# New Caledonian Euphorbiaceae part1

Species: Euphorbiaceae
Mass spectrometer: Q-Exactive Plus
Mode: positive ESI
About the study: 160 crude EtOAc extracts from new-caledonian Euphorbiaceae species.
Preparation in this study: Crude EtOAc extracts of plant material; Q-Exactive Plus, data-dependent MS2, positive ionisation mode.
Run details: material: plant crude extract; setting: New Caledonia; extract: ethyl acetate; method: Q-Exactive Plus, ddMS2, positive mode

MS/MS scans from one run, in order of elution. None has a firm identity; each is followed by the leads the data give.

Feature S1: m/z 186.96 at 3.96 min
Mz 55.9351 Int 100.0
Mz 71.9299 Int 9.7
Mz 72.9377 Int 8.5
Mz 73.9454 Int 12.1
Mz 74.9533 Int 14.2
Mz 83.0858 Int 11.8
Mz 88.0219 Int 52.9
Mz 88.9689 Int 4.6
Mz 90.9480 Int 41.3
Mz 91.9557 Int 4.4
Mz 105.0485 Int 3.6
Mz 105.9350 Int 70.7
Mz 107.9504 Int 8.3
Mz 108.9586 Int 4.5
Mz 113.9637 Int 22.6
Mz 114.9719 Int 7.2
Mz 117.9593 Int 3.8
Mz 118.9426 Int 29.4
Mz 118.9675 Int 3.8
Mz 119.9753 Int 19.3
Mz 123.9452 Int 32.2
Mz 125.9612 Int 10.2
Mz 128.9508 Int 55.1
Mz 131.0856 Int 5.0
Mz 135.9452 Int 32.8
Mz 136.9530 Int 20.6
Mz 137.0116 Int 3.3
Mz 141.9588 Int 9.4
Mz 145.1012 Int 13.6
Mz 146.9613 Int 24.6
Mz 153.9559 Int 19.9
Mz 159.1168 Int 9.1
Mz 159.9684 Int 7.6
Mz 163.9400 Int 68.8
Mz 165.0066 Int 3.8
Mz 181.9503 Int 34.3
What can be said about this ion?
Likely inorganic or metal-containing ion. (p = 0.80)

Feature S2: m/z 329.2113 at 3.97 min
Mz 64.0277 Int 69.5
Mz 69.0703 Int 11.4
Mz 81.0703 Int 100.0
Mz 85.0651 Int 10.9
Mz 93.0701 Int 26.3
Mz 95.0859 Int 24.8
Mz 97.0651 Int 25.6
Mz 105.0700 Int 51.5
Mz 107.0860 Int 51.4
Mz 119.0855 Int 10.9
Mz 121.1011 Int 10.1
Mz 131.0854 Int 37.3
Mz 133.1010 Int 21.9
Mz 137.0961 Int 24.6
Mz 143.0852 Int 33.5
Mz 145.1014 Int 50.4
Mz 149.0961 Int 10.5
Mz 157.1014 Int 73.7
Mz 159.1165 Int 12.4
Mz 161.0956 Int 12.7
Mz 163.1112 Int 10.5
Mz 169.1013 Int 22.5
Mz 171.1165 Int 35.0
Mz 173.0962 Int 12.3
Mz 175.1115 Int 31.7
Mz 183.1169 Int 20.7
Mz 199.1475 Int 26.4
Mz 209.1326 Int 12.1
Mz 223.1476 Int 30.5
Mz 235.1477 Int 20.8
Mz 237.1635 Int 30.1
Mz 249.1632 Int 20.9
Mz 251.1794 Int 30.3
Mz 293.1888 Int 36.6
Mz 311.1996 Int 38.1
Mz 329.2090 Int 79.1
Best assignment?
By mass alone: 171.1165 C13H15+, 169.1013 C13H13+, 159.1165 C12H15+, 157.1014 C12H13+, 149.0961 C10H13O+, 145.1014 C11H13+, 143.0852 C11H11+, 137.0961 C9H13O+, 131.0854 C10H11+, 119.0855 C9H11+, 107.0860 C8H11+, 105.0700 C8H9+, 97.0651 C6H9O+, 95.0859 C7H11+, 93.0701 C7H9+, 85.0651 C5H9O+, 81.0703 C6H9+, 69.0703 C5H9+.

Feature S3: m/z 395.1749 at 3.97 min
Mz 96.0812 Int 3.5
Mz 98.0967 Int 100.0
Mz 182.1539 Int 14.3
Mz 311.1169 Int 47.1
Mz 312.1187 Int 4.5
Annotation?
By mass alone: 98.0967 C6H12N+.

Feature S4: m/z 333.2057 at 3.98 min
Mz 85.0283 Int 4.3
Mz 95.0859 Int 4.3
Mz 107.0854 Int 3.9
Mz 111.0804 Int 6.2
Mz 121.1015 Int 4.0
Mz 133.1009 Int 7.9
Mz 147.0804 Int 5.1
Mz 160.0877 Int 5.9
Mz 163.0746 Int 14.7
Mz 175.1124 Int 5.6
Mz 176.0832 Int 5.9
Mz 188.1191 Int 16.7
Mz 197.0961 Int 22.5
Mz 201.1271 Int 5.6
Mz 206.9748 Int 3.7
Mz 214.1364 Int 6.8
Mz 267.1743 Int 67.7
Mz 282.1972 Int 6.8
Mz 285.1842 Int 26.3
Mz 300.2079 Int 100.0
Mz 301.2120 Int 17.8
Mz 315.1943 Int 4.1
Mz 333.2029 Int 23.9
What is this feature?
By mass alone: 111.0804 C7H11O+.

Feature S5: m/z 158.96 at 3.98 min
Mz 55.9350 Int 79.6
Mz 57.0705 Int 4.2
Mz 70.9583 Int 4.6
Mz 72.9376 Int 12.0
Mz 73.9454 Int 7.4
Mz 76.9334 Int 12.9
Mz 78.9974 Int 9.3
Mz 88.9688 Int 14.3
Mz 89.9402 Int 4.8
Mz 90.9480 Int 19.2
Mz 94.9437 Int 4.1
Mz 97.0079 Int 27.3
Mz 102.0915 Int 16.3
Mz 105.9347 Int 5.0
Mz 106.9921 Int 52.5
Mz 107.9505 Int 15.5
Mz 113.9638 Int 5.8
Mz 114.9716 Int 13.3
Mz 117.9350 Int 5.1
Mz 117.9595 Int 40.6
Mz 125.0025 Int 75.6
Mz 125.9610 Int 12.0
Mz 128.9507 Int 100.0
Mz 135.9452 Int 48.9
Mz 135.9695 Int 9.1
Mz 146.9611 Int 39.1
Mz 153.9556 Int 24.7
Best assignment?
Likely inorganic or metal-containing ion. (p = 0.80)

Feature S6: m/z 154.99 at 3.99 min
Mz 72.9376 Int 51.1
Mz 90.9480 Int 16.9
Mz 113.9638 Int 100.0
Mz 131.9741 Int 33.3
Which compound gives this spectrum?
Likely inorganic or metal-containing ion. (p = 0.80)

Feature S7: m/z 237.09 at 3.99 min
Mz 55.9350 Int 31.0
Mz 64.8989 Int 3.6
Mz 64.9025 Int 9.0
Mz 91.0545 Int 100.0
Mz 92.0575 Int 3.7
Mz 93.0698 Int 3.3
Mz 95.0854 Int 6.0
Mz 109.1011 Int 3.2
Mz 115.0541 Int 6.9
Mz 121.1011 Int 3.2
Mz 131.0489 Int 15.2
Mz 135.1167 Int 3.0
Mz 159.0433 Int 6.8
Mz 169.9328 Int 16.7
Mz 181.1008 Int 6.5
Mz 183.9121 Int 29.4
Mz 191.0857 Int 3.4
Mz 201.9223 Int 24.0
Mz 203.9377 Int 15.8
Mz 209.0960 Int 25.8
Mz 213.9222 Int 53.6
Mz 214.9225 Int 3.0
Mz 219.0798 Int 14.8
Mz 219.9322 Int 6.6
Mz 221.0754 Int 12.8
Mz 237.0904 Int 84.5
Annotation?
By mass alone: 115.0541 C9H7+, 95.0854 C7H11+, 91.0545 C7H7+. Possible markers: 91.0545 (benzyl or tropylium).

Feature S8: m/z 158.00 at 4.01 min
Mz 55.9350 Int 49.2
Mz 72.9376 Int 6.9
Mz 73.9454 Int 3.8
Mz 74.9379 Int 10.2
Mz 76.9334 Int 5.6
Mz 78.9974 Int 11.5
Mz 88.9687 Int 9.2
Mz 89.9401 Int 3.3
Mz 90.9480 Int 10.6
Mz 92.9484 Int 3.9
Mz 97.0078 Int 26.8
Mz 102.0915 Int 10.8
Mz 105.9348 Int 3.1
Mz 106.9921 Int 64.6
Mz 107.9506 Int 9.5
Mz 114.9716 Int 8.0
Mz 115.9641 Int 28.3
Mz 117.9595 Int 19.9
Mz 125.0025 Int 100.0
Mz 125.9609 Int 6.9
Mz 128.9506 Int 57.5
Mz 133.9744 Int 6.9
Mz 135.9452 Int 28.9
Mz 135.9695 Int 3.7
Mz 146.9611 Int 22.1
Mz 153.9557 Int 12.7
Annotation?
Likely inorganic or metal-containing ion. (p = 0.80)

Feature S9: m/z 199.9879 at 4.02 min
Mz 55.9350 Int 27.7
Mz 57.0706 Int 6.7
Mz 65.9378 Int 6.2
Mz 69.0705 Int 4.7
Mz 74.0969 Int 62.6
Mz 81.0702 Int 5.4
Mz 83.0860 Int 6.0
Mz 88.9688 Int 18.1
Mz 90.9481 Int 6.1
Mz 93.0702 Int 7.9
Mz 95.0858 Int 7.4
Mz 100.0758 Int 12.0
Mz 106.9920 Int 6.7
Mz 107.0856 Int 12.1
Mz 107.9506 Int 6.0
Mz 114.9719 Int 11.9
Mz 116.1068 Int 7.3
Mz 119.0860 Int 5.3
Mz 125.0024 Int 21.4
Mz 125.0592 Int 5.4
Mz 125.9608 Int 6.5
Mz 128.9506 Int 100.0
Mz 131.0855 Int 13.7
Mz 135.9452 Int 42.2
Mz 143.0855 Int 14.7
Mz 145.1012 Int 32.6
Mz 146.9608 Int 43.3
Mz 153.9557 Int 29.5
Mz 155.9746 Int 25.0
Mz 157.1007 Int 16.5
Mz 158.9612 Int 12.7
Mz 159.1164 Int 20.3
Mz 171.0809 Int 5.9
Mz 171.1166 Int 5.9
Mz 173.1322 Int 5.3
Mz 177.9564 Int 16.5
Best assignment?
Probably not a sample metabolite as such: iron adduct ion, FeC5H8N2O3+. (p = 0.96)

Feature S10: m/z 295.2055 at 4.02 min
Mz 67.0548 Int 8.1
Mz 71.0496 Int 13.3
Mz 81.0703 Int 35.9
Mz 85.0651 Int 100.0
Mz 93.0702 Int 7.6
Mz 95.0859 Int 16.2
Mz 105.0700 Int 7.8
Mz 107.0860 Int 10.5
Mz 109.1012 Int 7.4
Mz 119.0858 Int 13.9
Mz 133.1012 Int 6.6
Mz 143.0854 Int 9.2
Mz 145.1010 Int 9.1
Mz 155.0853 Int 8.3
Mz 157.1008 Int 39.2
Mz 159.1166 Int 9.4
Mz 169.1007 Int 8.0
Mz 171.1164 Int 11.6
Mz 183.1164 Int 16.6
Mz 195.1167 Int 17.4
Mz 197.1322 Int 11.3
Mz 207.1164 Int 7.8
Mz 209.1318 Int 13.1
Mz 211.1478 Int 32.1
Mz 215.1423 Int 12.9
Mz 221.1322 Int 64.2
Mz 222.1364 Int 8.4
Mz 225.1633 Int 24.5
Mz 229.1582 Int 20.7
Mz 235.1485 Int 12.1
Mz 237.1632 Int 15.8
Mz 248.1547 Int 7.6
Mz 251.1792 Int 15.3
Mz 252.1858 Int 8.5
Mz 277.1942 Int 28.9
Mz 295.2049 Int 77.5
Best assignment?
By mass alone: 159.1166 C12H15+, 155.0853 C12H11+, 145.1010 C11H13+, 143.0854 C11H11+, 119.0858 C9H11+, 109.1012 C8H13+, 107.0860 C8H11+, 105.0700 C8H9+, 95.0859 C7H11+, 93.0702 C7H9+, 85.0651 C5H9O+, 81.0703 C6H9+, 71.0496 C4H7O+, 67.0548 C5H7+.

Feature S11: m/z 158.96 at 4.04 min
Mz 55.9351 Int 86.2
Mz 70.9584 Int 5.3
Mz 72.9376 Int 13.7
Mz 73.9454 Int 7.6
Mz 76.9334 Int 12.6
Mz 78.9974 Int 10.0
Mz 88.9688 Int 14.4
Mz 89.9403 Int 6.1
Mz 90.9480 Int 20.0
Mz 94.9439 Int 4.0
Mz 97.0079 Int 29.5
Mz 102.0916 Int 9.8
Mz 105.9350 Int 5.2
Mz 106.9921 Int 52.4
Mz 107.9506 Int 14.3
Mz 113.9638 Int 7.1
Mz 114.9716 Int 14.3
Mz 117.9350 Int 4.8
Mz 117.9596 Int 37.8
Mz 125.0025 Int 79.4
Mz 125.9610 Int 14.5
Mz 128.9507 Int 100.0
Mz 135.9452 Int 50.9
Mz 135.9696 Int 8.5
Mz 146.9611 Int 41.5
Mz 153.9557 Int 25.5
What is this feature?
Likely inorganic or metal-containing ion. (p = 0.80)

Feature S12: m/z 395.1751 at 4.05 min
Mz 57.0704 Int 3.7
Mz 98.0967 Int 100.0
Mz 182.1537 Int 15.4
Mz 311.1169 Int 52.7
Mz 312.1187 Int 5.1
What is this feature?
By mass alone: 98.0967 C6H12N+.

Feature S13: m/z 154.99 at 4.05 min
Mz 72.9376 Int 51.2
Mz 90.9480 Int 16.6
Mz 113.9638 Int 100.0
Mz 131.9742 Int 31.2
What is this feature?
Likely inorganic or metal-containing ion. (p = 0.80)

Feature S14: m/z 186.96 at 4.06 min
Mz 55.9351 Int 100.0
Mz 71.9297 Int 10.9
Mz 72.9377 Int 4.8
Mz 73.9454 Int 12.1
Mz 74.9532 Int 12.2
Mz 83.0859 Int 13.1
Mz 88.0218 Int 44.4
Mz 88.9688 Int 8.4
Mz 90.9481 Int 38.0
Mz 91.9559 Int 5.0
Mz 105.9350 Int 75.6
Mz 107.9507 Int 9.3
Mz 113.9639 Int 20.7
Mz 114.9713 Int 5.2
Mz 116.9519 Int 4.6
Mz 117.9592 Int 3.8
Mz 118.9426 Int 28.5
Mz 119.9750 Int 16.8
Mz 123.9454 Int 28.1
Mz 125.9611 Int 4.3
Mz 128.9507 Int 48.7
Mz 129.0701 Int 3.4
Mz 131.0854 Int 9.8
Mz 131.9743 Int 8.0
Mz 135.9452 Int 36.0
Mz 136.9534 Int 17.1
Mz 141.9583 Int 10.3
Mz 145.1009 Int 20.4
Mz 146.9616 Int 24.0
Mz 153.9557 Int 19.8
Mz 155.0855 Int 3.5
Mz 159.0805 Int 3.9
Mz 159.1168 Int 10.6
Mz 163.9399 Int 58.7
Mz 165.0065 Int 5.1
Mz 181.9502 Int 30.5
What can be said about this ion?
Likely inorganic or metal-containing ion. (p = 0.80)

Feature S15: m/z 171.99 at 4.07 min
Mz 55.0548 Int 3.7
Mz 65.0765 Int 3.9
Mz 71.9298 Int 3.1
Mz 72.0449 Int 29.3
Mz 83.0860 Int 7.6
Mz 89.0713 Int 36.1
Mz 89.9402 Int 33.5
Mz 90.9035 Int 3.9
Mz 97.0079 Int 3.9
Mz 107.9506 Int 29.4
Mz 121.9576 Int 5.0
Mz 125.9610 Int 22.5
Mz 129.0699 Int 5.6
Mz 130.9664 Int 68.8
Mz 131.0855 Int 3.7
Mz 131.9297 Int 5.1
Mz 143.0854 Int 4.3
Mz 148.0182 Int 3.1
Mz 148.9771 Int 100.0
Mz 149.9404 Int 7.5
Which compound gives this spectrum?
Likely inorganic or metal-containing ion. (p = 0.80)
